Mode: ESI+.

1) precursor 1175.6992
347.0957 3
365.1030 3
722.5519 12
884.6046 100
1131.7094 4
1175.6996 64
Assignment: [M+Na]+ of C57H104N2O21; a weak lead is CCCCCCCCCCC=CC(O)C(COC1OC(CO)C(OC2OC(CO)C(O)C(OC3(C(=O)O)CC(O)C(NC(C)=O)C(C(O)C(O)CO)O3)C2O)C(O)C1O)NC(=O)CCCCCCCCCCCCCCCCCC or something close to it. Likely class: Sphingolipids. Elutes at 8.9 min.
Candidates for C57H104N2O21 [M+Na]+, with the chance of each: GM3 d18:1/16:0, CCCCCCCCCCCCCC=CC(O)C(COC1OC(CO)C(OC2OC(CO)C(O)C(OC3(C(=O)O)CC(O)C(NC(C)=O)C(C(O)C(O)CO)O3)C2O)C(O)C1O)NC(=O)CCCCCCCCCCCCCCC 0.30; CCCCCCCCCCCC=CC(O)C(COC1OC(CO)C(OC2OC(CO)C(O)C(OC3(C(=O)O)CC(O)C(NC(C)=O)C(C(O)C(O)CO)O3)C2O)C(O)C1O)NC(=O)CCCCCCCCCCCCCCCCC 0.06; GM3 d20:1/14:0, CCCCCCCCCCCCCCCC=CC(O)C(COC1OC(CO)C(OC2OC(CO)C(O)C(OC3(C(=O)O)CC(O)C(NC(C)=O)C(C(O)C(O)CO)O3)C2O)C(O)C1O)NC(=O)CCCCCCCCCCCCC 0.06; CCCCCCCCCCC=CC(O)C(COC1OC(CO)C(OC2OC(CO)C(O)C(OC3(C(=O)O)CC(O)C(NC(C)=O)C(C(O)C(O)CO)O3)C2O)C(O)C1O)NC(=O)CCCCCCCCCCCCCCCCCC 0.04; CCCCCCCCCCCCC=CC(O)C(COC1OC(CO)C(OC2OC(CO)C(O)C(OC3(C(=O)O)CC(O)C(NC(C)=O)C(C(O)C(O)CO)O3)C2O)C(O)C1O)NC(=O)CCCCCCCCCCCCCCCC 0.03; something else 0.51
Peak assignments: m/z 722.5519 C40H77NNaO8+; m/z 884.6046 C46H87NNaO13+; m/z 1175.6996 C57H104N2NaO21+ (precursor)

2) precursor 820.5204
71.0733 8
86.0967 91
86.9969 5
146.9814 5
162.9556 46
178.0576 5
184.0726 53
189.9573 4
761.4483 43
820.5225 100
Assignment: Mass differences fit C3H9N to 761.4483. Small ions: 86.0967 C5H12N+. Elutes at 9.0 min.

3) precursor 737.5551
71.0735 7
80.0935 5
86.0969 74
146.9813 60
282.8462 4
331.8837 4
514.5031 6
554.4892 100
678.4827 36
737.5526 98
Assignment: Mass differences fit C3H9N to 678.4827. Small ions: 86.0969 C5H12N+. Often a marker: 86.0969 (leucine or isoleucine immonium); isomers are possible. Elutes at 9.4 min.

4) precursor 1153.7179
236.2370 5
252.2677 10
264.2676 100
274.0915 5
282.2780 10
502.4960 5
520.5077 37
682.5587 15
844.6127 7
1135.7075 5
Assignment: The ion is C57H105N2O21+. Elutes at 8.9 min.

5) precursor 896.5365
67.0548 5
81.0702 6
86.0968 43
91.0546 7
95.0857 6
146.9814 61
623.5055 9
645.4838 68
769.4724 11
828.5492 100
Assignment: Small ions: 95.0857 C7H11+, 91.0546 C7H7+, 86.0968 C5H12N+, 81.0702 C6H9+, 67.0548 C5H7+. Often a marker: 86.0968 (leucine or isoleucine immonium); isomers are possible. Elutes at 9.8 min.

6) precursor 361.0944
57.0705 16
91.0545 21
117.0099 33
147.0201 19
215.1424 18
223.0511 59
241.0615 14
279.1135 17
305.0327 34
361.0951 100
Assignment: Probably not a sample metabolite as such: calcium adduct ion, CaC17H21O6+. Elutes at 8.8 min.

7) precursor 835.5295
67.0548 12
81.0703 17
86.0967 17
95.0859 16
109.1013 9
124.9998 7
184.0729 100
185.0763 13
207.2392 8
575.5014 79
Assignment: Small ions: 109.1013 C8H13+, 95.0859 C7H11+, 86.0967 C5H12N+, 81.0703 C6H9+, 67.0548 C5H7+. Elutes at 9.4 min.

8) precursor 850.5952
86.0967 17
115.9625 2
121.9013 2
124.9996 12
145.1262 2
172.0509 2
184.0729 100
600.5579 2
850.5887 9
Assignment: C48H85NO9P+; most likely C48H84NO9P as [M+H]+. No structure assigned. Elutes at 9.7 min.
Peak assignments: m/z 86.0967 C5H12N+; m/z 124.9996 C2H6O4P+; m/z 184.0729 C5H15NO4P+; m/z 850.5887 C48H85NO9P+ (precursor)

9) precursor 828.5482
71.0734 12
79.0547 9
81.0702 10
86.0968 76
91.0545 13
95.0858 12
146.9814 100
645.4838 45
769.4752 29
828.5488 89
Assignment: C46H80NNaO8P+; most likely C46H80NO8P as [M+Na]+. No structure assigned. Elutes at 9.7 min.
Peak assignments: m/z 79.0547 C6H7+; m/z 81.0702 C6H9+; m/z 86.0968 C5H12N+; m/z 91.0545 C7H7+; m/z 95.0858 C7H11+; m/z 146.9814 C2H5NaO4P+; m/z 769.4752 C43H71NaO8P+; m/z 828.5488 C46H80NNaO8P+ (precursor)

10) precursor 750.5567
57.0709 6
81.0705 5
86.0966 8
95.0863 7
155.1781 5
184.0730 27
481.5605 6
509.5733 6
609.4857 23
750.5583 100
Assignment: Small ions: 95.0863 C7H11+, 86.0966 C5H12N+, 81.0705 C6H9+. Formula candidates: C47H77NO4P+, score 0.09. Elutes at 9.1 min.

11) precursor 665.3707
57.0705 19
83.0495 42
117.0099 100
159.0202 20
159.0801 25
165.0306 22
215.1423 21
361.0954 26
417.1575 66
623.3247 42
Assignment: Mass differences fit C3H6 to 623.3247. Small ions: 83.0495 C5H7O+, 57.0705 C4H9+. Elutes at 8.9 min.

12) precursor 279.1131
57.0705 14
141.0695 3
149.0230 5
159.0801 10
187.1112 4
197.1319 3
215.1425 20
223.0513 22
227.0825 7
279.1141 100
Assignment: Mass differences fit C4H8 to 223.0513. Small ions: 141.0695 C11H9+, 57.0705 C4H9+. Formula candidates: C16H20ClO2+, score 0.25; C15H20O3P+, score 0.16. Elutes at 8.8 min.

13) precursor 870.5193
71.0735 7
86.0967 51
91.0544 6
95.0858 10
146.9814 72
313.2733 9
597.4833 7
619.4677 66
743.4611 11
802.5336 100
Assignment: Small ions: 95.0858 C7H11+, 91.0544 C7H7+, 86.0967 C5H12N+. Elutes at 8.8 min.

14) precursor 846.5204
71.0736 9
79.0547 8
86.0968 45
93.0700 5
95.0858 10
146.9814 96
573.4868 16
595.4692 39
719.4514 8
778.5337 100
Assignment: Small ions: 95.0858 C7H11+, 93.0700 C7H9+, 86.0968 C5H12N+, 79.0547 C6H7+. Elutes at 9.2 min.

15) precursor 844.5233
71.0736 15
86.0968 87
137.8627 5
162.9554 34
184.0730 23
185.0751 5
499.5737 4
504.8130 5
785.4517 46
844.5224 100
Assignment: Mass differences fit C3H9N to 785.4517. Small ions: 86.0968 C5H12N+. Elutes at 9.6 min.

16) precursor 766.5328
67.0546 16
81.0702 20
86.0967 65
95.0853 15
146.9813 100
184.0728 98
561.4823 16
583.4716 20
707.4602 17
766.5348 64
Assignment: Ion formula probably C41H78NNaO8P+. Elutes at 9.6 min.
Peak assignments: m/z 67.0546 C5H7+; m/z 81.0702 C6H9+; m/z 86.0967 C5H12N+; m/z 95.0853 C7H11+; m/z 146.9813 C2H5NaO4P+; m/z 707.4602 C38H69NaO8P+; m/z 766.5348 C41H78NNaO8P+ (precursor)

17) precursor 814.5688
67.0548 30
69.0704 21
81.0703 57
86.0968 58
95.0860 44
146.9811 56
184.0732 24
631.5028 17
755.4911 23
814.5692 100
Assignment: Small ions: 95.0860 C7H11+, 86.0968 C5H12N+, 81.0703 C6H9+, 69.0704 C5H9+, 67.0548 C5H7+. Elutes at 9.8 min.

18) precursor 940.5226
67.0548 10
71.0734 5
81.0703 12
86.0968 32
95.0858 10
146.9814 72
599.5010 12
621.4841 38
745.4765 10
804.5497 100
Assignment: Small ions: 95.0858 C7H11+, 86.0968 C5H12N+, 81.0703 C6H9+, 67.0548 C5H7+. Often a marker: 86.0968 (leucine or isoleucine immonium); isomers are possible. Elutes at 9.0 min.

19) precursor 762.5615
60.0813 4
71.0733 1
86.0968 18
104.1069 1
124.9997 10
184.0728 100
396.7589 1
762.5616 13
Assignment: A weak lead: PC 33:1;O, C41H81NO9P, [M]+. Elutes at 9.2 min.
Peak assignments: m/z 86.0968 C5H12N+; m/z 124.9997 C2H6O4P+; m/z 184.0728 C5H15NO4P+; m/z 762.5616 C41H81NO9P+ (precursor)

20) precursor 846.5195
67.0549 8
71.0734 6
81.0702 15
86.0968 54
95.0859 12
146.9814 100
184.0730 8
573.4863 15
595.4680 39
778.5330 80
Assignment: Small ions: 95.0859 C7H11+, 86.0968 C5H12N+, 81.0702 C6H9+, 67.0549 C5H7+. Elutes at 8.8 min.

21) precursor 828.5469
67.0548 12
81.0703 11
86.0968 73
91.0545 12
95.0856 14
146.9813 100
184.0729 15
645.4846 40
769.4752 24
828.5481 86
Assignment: C46H80NNaO8P+; most likely C46H80NO8P as [M+Na]+. No structure assigned. Elutes at 8.9 min.
Peak assignments: m/z 67.0548 C5H7+; m/z 81.0703 C6H9+; m/z 86.0968 C5H12N+; m/z 91.0545 C7H7+; m/z 95.0856 C7H11+; m/z 146.9813 C2H5NaO4P+; m/z 769.4752 C43H71NaO8P+; m/z 828.5481 C46H80NNaO8P+ (precursor)

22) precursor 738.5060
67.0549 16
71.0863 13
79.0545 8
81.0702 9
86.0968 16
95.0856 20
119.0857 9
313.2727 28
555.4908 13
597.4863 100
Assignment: The ion is C41H73NO8P+. Likely class: Glycerophospholipids. Elutes at 9.3 min.
Peak assignments: m/z 67.0549 C5H7+; m/z 71.0863 C5H11+; m/z 79.0545 C6H7+; m/z 81.0702 C6H9+; m/z 86.0968 C5H12N+; m/z 95.0856 C7H11+; m/z 119.0857 C9H11+; m/z 313.2727 C19H37O3+; m/z 555.4908 C34H68O3P+

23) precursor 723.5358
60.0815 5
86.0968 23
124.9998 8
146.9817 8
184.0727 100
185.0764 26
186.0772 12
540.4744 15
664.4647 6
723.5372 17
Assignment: Ion formula probably C39H77N2NaO6P+. Elutes at 9.3 min.
Peak assignments: m/z 60.0815 C3H10N+; m/z 86.0968 C5H12N+; m/z 146.9817 C2H5NaO4P+; m/z 540.4744 C34H63NNaO2+; m/z 723.5372 C39H77N2NaO6P+ (precursor)

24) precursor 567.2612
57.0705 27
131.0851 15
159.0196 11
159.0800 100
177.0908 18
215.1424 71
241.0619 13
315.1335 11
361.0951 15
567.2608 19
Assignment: Small ions: 131.0851 C10H11+, 57.0705 C4H9+. Formula candidates: C33H40KN2O4+, score 0.09. Elutes at 8.8 min.

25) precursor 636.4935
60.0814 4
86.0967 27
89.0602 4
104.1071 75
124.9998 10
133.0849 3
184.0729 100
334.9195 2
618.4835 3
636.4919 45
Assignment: A weak lead: LPC 26:0, C34H70NO7P, [M+H]+. Elutes at 9.5 min.
Peak assignments: m/z 60.0814 C3H10N+; m/z 86.0967 C5H12N+; m/z 104.1071 C5H14NO+; m/z 124.9998 C2H6O4P+; m/z 184.0729 C5H15NO4P+; m/z 636.4919 C34H71NO7P+ (precursor)

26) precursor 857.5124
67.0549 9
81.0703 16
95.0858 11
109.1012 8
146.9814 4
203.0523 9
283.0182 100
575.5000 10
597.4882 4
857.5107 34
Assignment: C43H79NaO13P+; most likely C43H79O13P as [M+Na]+. No structure assigned. A better scan would help confirm this. Elutes at 9.4 min.
Peak assignments: m/z 67.0549 C5H7+; m/z 81.0703 C6H9+; m/z 95.0858 C7H11+; m/z 109.1012 C8H13+; m/z 203.0523 C6H12NaO6+; m/z 283.0182 C6H13NaO9P+; m/z 575.5000 C35H68NaO4+; m/z 857.5107 C43H79NaO13P+ (precursor)

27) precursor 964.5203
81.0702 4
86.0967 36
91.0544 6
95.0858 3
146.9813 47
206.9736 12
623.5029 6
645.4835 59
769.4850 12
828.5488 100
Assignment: Small ions: 91.0544 C7H7+, 86.0967 C5H12N+. Often a marker: 86.0967 (leucine or isoleucine immonium); isomers are possible. Elutes at 9.8 min.

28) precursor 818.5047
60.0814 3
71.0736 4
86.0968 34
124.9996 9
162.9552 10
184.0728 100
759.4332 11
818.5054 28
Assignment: Mass differences fit C3H9N to 759.4332. Small ions: 86.0968 C5H12N+. Elutes at 8.9 min.

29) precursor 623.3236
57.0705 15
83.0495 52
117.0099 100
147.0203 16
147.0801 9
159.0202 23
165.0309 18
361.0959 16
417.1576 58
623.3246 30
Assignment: Ion formula probably C33H53O7P2+. This ion alone may not settle the call. Elutes at 8.9 min.
Peak assignments: m/z 57.0705 C4H9+; m/z 83.0495 C5H7O+; m/z 147.0203 C5H8O3P+; m/z 147.0801 C10H11O+; m/z 159.0202 C6H8O3P+; m/z 165.0309 C5H10O4P+; m/z 361.0959 C15H23O6P2+; m/z 417.1576 C19H31O6P2+; m/z 623.3246 C33H53O7P2+ (precursor)

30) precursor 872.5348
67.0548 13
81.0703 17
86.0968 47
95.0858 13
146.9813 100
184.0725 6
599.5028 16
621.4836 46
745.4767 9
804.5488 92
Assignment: Small ions: 95.0858 C7H11+, 86.0968 C5H12N+, 81.0703 C6H9+, 67.0548 C5H7+. Elutes at 9.0 min.

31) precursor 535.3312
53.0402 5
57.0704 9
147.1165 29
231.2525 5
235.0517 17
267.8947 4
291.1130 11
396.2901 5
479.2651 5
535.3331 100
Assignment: Small ions: 147.1165 C11H15+, 57.0704 C4H9+. Elutes at 9.7 min.

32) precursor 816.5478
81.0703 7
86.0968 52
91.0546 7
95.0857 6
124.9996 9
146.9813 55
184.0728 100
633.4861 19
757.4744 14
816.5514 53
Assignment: Ion formula probably C45H80NNaO8P+. Likely class: Glycerophospholipids. This ion alone may not settle the call. Elutes at 9.3 min.
Peak assignments: m/z 81.0703 C6H9+; m/z 86.0968 C5H12N+; m/z 91.0546 C7H7+; m/z 95.0857 C7H11+; m/z 146.9813 C2H5NaO4P+; m/z 816.5514 C45H80NNaO8P+ (precursor)

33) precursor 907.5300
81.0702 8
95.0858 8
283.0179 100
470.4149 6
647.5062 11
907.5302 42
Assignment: Ion formula probably C47H81NaO13P+. Elutes at 9.1 min.

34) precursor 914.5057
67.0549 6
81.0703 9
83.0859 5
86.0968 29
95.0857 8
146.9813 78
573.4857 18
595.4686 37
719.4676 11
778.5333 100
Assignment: Small ions: 95.0857 C7H11+, 86.0968 C5H12N+, 81.0703 C6H9+, 67.0549 C5H7+. Often a marker: 86.0968 (leucine or isoleucine immonium); isomers are possible. Elutes at 8.9 min.

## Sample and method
Sample origin: Homo sapiens
Mass spectrometer: Q-Exactive HF
Time: after training
Treatment: after mindfulness training
Study: Metabolomic and lipidomic analysis of mindfulness treatment
